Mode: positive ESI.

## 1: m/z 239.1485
89.060/100% <C4H9O2+ loss of C6H14O4>
198.185/32%
133.086/29% <C6H13O3+ loss of C4H10O3>
239.148/7% <precursor>
95.086/6% <C7H11+ loss of C3H12O6>
57.071/6% <C4H9+ loss of C6H14O6>
107.071/6% <C4H11O3+ loss of C6H12O3>
107.086/5% <C8H11+ loss of C2H12O6>
135.116/5%
84.081/5%
81.070/4% <C6H9+ loss of C4H14O6>
71.086/4% <C5H11+ loss of C5H12O6>
86.097/4%
70.066/4%
123.117/4%
175.112/3%
83.086/3%
102.092/3%
166.087/3%
111.081/3%
93.070/3%
69.070/3%
93.086/2%
177.112/2%
221.093/2%
69.034/2%
165.102/2%
133.065/2%
72.081/2%
67.055/2%
221.116/2%
85.102/1%
55.055/1%
149.132/1%
130.086/1%
109.102/1%
[M+H]+ of C10H22O6; a weak lead is pentaethylene glycol, OCCOCCOCCOCCOCCO or something close to it. Eluted at 393 s.
Structure candidates for C10H22O6 [M+H]+, most likely first: pentaethylene glycol, OCCOCCOCCOCCOCCO: 0.45 | something else: 0.55

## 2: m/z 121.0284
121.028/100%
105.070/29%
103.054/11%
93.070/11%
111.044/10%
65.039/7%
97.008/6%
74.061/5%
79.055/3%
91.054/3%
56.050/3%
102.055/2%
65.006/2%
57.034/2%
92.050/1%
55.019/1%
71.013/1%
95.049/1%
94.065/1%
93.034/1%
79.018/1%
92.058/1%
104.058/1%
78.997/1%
Composition C7H5O2+; not identified further. Eluted at 386 s.

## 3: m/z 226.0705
226.071/100% <precursor>
180.065/91% <C9H10NO3+ loss of CH2O2>
182.081/41% <C9H12NO3+ loss of CO2>
70.066/38% <C4H8N+ loss of C6H4O5>
208.060/18% <C10H10NO4+ loss of H2O>
152.070/17% <C8H10NO2+ loss of C2H2O3>
136.075/12% <C8H10NO+ loss of C2H2O4>
139.002/8%
84.081/7%
154.086/6% <C8H12NO2+ loss of C2O3>
162.054/3%
140.070/3%
164.070/3%
116.071/3%
161.969/3%
95.085/2%
120.081/2%
81.070/2%
69.070/1%
196.060/1%
86.097/1%
181.068/1%
183.112/1%
Likely formula C10H11NO5 ([M+H]+, ion C10H12NO5+). Eluted at 392 s.

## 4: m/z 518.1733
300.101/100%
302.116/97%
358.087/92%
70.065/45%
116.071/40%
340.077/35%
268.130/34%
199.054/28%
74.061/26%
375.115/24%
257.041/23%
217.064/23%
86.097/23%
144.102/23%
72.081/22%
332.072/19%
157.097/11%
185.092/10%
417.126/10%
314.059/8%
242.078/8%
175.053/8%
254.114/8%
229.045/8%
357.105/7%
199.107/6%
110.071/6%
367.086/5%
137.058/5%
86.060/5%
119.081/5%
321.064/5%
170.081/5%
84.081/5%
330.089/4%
Formula candidates: C28H28N3O5S+ (score 0.20, explains 95%). Low-mass fragments fit 157.097 C7H13N2O2+, 144.102 C7H14NO2+, 116.071 C5H10NO2+, 110.071 C5H8N3+, 86.097 C5H12N+, 74.061 C3H8NO+, 72.081 C4H10N+, 70.065 C4H8N+. Often a marker: 86.097 (leucine or isoleucine immonium), 70.065 (proline immonium); isomers are possible. Eluted at 388 s.

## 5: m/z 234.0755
188.070/100% <C11H10NO2+ loss of CH2O2>
234.076/98% <precursor>
70.066/40% <C4H8N+ loss of C8H4O4>
74.061/37%
116.071/21%
160.075/21% <C10H10NO+ loss of C2H2O3>
86.097/19%
72.081/13%
132.102/12%
84.081/9%
110.071/8%
166.061/7%
217.106/7%
223.155/5%
220.108/4%
173.081/4%
216.066/3%
187.144/3%
56.050/2%
75.064/2%
71.069/2%
216.122/2%
162.055/2%
58.066/2%
209.140/2%
95.086/2%
146.060/2%
85.029/2%
189.076/2%
216.159/2%
188.146/2%
135.117/1%
207.114/1%
105.070/1%
112.075/1%
120.080/1%
Likely formula C12H11NO4 ([M+H]+, ion C12H12NO4+). Eluted at 387 s.

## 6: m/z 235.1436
235.143/100% <precursor>
137.059/52% <C8H9O2+ loss of C5H10N2>
179.070/14%
179.106/12% <C11H15O2+ loss of C2H4N2>
100.076/10% <C5H10NO+ loss of C8H9NO>
86.097/10% <C5H12N+ loss of C8H7NO2>
84.081/9% <C5H10N+ loss of C8H9NO2>
57.070/7% <C4H9+ loss of C9H10N2O2>
132.102/6% <C6H14NO2+ loss of C7H5N>
70.066/5% <C4H8N+ loss of C9H11NO2>
76.022/4%
172.079/4%
217.195/4%
95.086/4% <C7H11+ loss of C6H8N2O2>
194.154/3%
101.060/3% <C5H9O2+ loss of C8H10N2>
81.070/2% <C6H9+ loss of C7H10N2O2>
110.071/2%
72.081/2% <C4H10N+ loss of C9H9NO2>
189.106/2%
119.085/2%
116.071/2%
217.123/2%
159.065/2%
109.101/2%
56.050/2%
192.077/2%
109.065/1%
85.065/1%
166.086/1%
175.148/1%
171.116/1%
178.086/1%
161.095/1%
120.081/1%
71.050/1%
Ion formula probably C13H19N2O2+. Eluted at 388 s.

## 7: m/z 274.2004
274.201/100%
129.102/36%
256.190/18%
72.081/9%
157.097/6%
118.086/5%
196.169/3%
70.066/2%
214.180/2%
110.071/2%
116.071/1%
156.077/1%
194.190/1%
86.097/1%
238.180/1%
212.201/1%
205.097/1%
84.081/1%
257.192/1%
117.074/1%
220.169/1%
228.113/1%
Ion formula probably C14H28NO4+. Eluted at 389 s.

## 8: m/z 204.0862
126.055/100% <C6H8NO2+ loss of C2H6O3>
138.055/50% <C7H8NO2+ loss of CH6O3>
60.045/39% <C2H6NO+ loss of C6H8O4>
144.065/38% <C6H10NO3+ loss of C2H4O2>
84.045/34% <C4H6NO+ loss of C4H8O4>
86.097/28% <C5H12N+ loss of C3H2O5>
149.023/18%
186.076/18% <C8H12NO4+ loss of H2O>
204.086/14% <precursor>
162.076/13% <C6H12NO4+ loss of C2H2O>
168.065/12% <C8H10NO3+ loss of 2 H2O>
98.060/10% <C5H8NO+ loss of C3H6O4>
186.112/10%
96.045/9% <C5H6NO+ loss of C3H8O4>
102.055/8% <C4H8NO2+ loss of C4H6O3>
139.982/7%
87.100/6%
127.039/6% <C6H7O3+ loss of C2H7NO2>
84.081/5% <C5H10N+ loss of C3H4O5>
97.029/5% <C5H5O2+ loss of C3H9NO3>
158.117/5%
181.951/4%
100.039/4% <C4H6NO2+ loss of C4H8O3>
108.044/4%
85.029/4%
83.049/4%
168.102/3%
57.071/3%
120.081/3%
146.961/3%
103.039/3%
109.028/3%
69.070/3%
163.939/2%
181.011/2%
186.149/2%
[M+H-H2O]+ of C8H15NO6; probably N-acetylglucosamine, CC(=O)NC1C(O)OC(CO)C(O)C1O or a near isomer. Eluted at 389 s.
Structure candidates for C8H15NO6 [M+H-H2O]+, most likely first: N-acetylglucosamine, CC(=O)NC1C(O)OC(CO)C(O)C1O: 0.22 | N-Acetyl-D-Mannosamine, CC(=O)NC(C=O)C(O)C(O)C(O)CO: 0.05 | something else: 0.73

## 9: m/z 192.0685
132.048/100% <C5H10NOS+ loss of C2H4O2>
86.060/67% <C4H8NO+ loss of C3H6O2S>
133.032/44% <C5H9O2S+ loss of C2H5NO>
174.057/15%
105.001/14% <C3H5O2S+ loss of C4H9NO>
55.019/12% <C3H3O+ loss of C4H11NO2S>
102.037/8% <C4H8NS+ loss of C3H6O3>
115.021/6% <C5H7OS+ loss of C2H7NO2>
128.019/5%
146.060/4%
131.085/4%
84.081/3%
120.048/3%
192.066/3%
114.037/3%
146.029/3%
145.101/3%
150.058/2%
168.977/2%
146.096/2%
133.065/2%
70.066/2%
119.049/2%
Likely 3-(2-acetamidoethylsulfanyl)propanoic acid, CC(=O)NCCSCCC(=O)O (C7H13NO3S, [M+H]+). Eluted at 390 s.
Structure candidates for C7H13NO3S [M+H]+, most likely first: 3-(2-acetamidoethylsulfanyl)propanoic acid, CC(=O)NCCSCCC(=O)O: 0.73 | something else: 0.27

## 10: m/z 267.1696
250.143/100% <C14H20NO3+ loss of NH3>
72.081/50% <C4H10N+ loss of C10H13NO3>
267.170/37% <precursor>
137.059/21% <C8H9O2+ loss of C6H14N2O>
179.070/13% <C10H11O3+ loss of C4H12N2>
89.108/5% <C4H13N2+ loss of C10H10O3>
251.146/2%
114.091/1%
[M+H]+ of C14H22N2O3; a weak lead is COc1cc(CCC(=O)NCCCCN)ccc1O or something close to it. Eluted at 386 s.
Structure candidates for C14H22N2O3 [M+H]+, most likely first: COc1cc(CCC(=O)NCCCCN)ccc1O: 0.45 | something else: 0.55

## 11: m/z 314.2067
116.071/100% <C5H10NO2+ loss of C10H18N2O2>
209.026/69%
171.149/52% <C9H19N2O+ loss of C6H9NO3>
72.081/46% <C4H10N+>
70.066/30% <C4H8N+>
227.103/22% <C10H15N2O4+ loss of C5H13N>
149.005/15%
129.102/15% <C6H13N2O+ loss of C9H15NO3>
199.143/14% <C10H19N2O2+ loss of C5H9NO2>
314.207/12% <precursor>
84.045/11% <C4H6NO+>
88.040/11% <C3H6NO2+>
192.995/8%
84.081/8% <C5H10N+>
86.097/7% <C5H12N+>
254.048/5%
117.996/4%
179.069/3%
215.139/2%
181.133/2%
210.030/2%
192.047/2%
171.076/2%
209.047/2%
71.069/2%
110.071/2%
126.055/1%
296.160/1%
151.038/1%
169.134/1%
120.081/1%
208.042/1%
164.069/1%
181.098/1%
162.054/1%
210.107/1%
[M+H]+ of C15H27N3O4; a weak lead is Val-Val-Pro, CC(C)C(N)C(=O)NC(C(=O)N1CCCC1C(=O)O)C(C)C or something close to it. Eluted at 391 s.
Structure candidates for C15H27N3O4 [M+H]+, most likely first: Val-Val-Pro, CC(C)C(N)C(=O)NC(C(=O)N1CCCC1C(=O)O)C(C)C: 0.56 | something else: 0.44

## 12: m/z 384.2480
102.092/100% <C5H12NO+>
118.086/94% <C5H12NO2+>
72.081/31% <C4H10N+>
70.066/30% <C4H8N+>
84.081/28% <C5H10N+>
202.107/26% <C9H16NO4+ loss of C10H18N2O>
123.117/25% <C9H15+>
334.727/21%
338.169/20%
234.178/20%
86.097/19% <C5H12N+>
116.071/17% <C5H10NO2+>
320.026/15%
62.061/14% <C2H8NO+>
284.185/13% <C15H26NO4+ loss of C4H8N2O>
156.077/12% <C6H10N3O2+>
384.251/9% <precursor>
184.169/7% <C11H22NO+>
193.139/7%
110.071/7% <C5H8N3+>
320.160/6%
81.070/5% <C6H9+>
130.086/5% <C6H12NO2+>
308.028/5%
184.134/5% <C10H18NO2+>
168.078/5%
128.071/4% <C6H10NO2+>
123.125/4%
104.107/4% <C5H14NO+>
129.102/4% <C6H13N2O+>
120.081/4%
148.111/4%
127.039/4%
322.179/3%
320.352/3%
74.061/3%
Ion formula probably C19H34N3O5+. Eluted at 392 s.

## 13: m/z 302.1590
102.092/100% <C5H12NO+>
197.081/42% <C10H13O4+ loss of C4H11NO2>
302.159/36% <precursor>
86.097/31% <C5H12N+>
85.029/29% <C4H5O2+>
123.117/26% <C9H15+ loss of C5H9NO6>
72.081/22% <C4H10N+>
185.164/18%
243.086/15% <C11H15O6+ loss of C3H9N>
60.081/12% <C3H10N+>
113.060/8% <C6H9O2+ loss of C8H15NO4>
70.066/7% <C4H8N+>
203.139/6%
62.061/6% <C2H8NO+>
84.081/5% <C5H10N+>
128.107/5% <C7H14NO+ loss of C7H10O5>
144.102/4% <C7H14NO2+ loss of C7H10O4>
116.071/4%
243.170/3%
189.087/2%
213.158/2%
81.070/1%
141.054/1%
130.086/1%
185.128/1%
184.170/1%
147.112/1%
110.071/1%
71.050/1%
95.049/1%
157.133/1%
199.144/1%
123.044/1%
129.102/1%
Tentatively the lipid CAR 7:2;O2 (C14H23NO6, [M+H]+). Eluted at 391 s.

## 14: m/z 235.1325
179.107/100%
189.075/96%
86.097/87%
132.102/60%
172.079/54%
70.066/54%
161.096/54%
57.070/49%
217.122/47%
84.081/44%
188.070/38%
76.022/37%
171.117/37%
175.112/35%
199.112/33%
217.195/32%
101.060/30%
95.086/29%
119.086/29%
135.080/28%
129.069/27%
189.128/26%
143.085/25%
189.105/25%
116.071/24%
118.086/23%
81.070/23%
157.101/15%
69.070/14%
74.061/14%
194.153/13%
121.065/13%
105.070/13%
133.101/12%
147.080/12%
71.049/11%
Mass differences fit H2O to 217.122, 2 H2O to 199.112, C2H4O2 to 175.112, CH2O2 + H2O to 171.117. Low-mass fragments fit 171.117 C13H15+, 157.101 C12H13+, 147.080 C10H11O+, 143.085 C11H11+, 135.080 C9H11O+, 133.101 C10H13+, 129.069 C10H9+, 121.065 C8H9O+, 119.086 C9H11+, 105.070 C8H9+, 101.060 C5H9O2+, 95.086 C7H11+, 86.097 C5H12N+, 71.049 C4H7O+. Often a marker: 86.097 (leucine or isoleucine immonium); isomers are possible. Eluted at 385 s.

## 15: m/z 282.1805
282.181/100% <precursor>
236.175/62% <C13H22N3O+ loss of CH2O2>
164.093/27%
110.071/26% <C5H8N3+ loss of C9H16O3>
70.066/19% <C4H8N+>
156.076/17% <C6H10N3O2+ loss of C8H14O>
165.097/13%
84.081/13% <C5H10N+ loss of C9H14N2O3>
83.086/8% <C6H11+ loss of C8H13N3O3>
69.070/7% <C5H9+>
109.101/7% <C8H13+ loss of C6H11N3O3>
166.099/7%
86.097/7% <C5H12N+ loss of C9H12N2O3>
112.087/7% <C5H10N3+ loss of C9H14O3>
97.101/6% <C7H13+ loss of C7H11N3O3>
116.071/6% <C5H10NO2+ loss of C9H14N2O>
72.081/6% <C4H10N+>
95.086/5% <C7H11+ loss of C7H13N3O3>
95.061/5% <C5H7N2+ loss of C9H17NO3>
221.166/3%
238.190/3% <C13H24N3O+ loss of CO2>
57.071/3% <C4H9+>
120.081/3% <C8H10N+ loss of C6H14N2O3>
71.086/3% <C5H11+>
55.055/3% <C4H7+>
84.045/3% <C4H6NO+ loss of C10H18N2O2>
121.029/3% <C7H5O2+ loss of C7H19N3O>
85.102/2% <C6H13+ loss of C8H11N3O3>
81.070/2%
166.073/2%
119.058/2%
264.086/2%
73.029/2%
264.122/2%
237.124/2%
56.050/2%
[M+H]+ of C14H23N3O3; probably 3-(1H-imidazol-5-yl)-2-(octanoylamino)propanoic acid, CCCCCCCC(=O)NC(Cc1cnc[nH]1)C(=O)O or a near isomer. Eluted at 387 s.
Structure candidates for C14H23N3O3 [M+H]+, most likely first: 3-(1H-imidazol-5-yl)-2-(octanoylamino)propanoic acid, CCCCCCCC(=O)NC(Cc1cnc[nH]1)C(=O)O: 0.39 | His-C8:0, CCCCCCCC(=O)NC(Cc1ncc[nH]1)C(=O)O: 0.30 | CCCC(CCC)C(=O)NC(Cc1cnc[nH]1)C(=O)O: 0.03 | something else: 0.28

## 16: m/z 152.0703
152.070/100% <precursor>
129.979/44%
107.049/39% <C7H7O+ loss of CH3NO>
111.968/39%
110.060/27% <C6H8NO+ loss of C2H2O>
134.060/21% <C8H8NO+ loss of H2O>
124.076/20% <C7H10NO+ loss of CO>
111.044/19% <C6H7O2+ loss of C2H3N>
89.060/18%
93.070/17% <C7H9+ loss of CHNO2>
70.942/16%
107.086/16%
125.060/16% <C7H9O2+ loss of HCN>
97.010/16%
81.070/16% <C6H9+ loss of C2HNO2>
134.096/14%
79.055/14% <C6H7+ loss of C2H3NO2>
110.035/13% <C6H6O2+•>
109.065/12% <C7H9O+ loss of HNCO>
95.086/11%
135.044/11% <C8H7O2+ loss of NH3>
84.081/10%
81.034/10% <C5H5O+ loss of C3H5NO>
129.021/10%
105.070/9%
82.065/9% <C5H8N+ loss of C3H2O2>
96.081/9% <C6H10N+ loss of C2O2>
67.055/9% <C5H7+ loss of C3H3NO2>
69.070/9% <C5H9+ loss of C3HNO2>
59.074/6%
134.070/6%
106.065/6% <C7H8N+ loss of CH2O2>
135.028/6%
88.953/5%
109.101/5%
91.054/5% <C7H7+ loss of CH3NO2>
Ion formula probably C8H10NO2+. Eluted at 388 s.

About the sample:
Sample origin: Mus musculus
Treatment: high-fat diet
Dataset: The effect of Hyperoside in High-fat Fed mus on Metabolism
Keywords: hyperin, intestinal flora, transcriptomics, metabolomics
Repository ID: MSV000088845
